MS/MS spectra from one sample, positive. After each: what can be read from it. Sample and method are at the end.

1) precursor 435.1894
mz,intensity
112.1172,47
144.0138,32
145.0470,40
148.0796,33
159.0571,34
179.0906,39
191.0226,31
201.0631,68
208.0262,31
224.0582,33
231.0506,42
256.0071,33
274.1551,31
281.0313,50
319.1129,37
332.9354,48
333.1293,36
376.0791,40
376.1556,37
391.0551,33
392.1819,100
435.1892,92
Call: Ion formula probably C23H28N2NaO5+. (p = 0.57). RT 0.6 min.
Assigned peaks: m/z 145.0470 C4H10NaO4+; m/z 179.0906 C7H15O5+; m/z 201.0631 C9H10N2NaO2+; m/z 231.0506 C10H10NNaO4+•; m/z 274.1551 C18H21NNa+; m/z 376.1556 C23H22NO4+ (loss of H6NNaO); m/z 392.1819 C22H27NNaO4+ (loss of HNCO); m/z 435.1892 precursor

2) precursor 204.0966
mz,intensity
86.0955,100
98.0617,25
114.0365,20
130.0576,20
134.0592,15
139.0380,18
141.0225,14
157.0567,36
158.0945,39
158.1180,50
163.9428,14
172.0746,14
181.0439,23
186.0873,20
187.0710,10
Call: Small ions: 86.0955 C5H12N+. Possible markers: 86.0955 (leucine or isoleucine immonium). RT 0.6 min.

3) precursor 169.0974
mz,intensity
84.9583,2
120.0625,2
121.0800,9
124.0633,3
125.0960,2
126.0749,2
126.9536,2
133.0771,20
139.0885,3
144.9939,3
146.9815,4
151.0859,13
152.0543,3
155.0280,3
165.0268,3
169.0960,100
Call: Ion formula probably C8H13N2O2+. RT 0.8 min.

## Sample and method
Species: Homo sapiens
Instrument: maXis impact HD
Method: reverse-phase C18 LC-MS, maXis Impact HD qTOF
Extract: 90% ethanol-water
Material: stool (fecal swab)
Title: American Gut Phase 1 - Metabolomics
Accession: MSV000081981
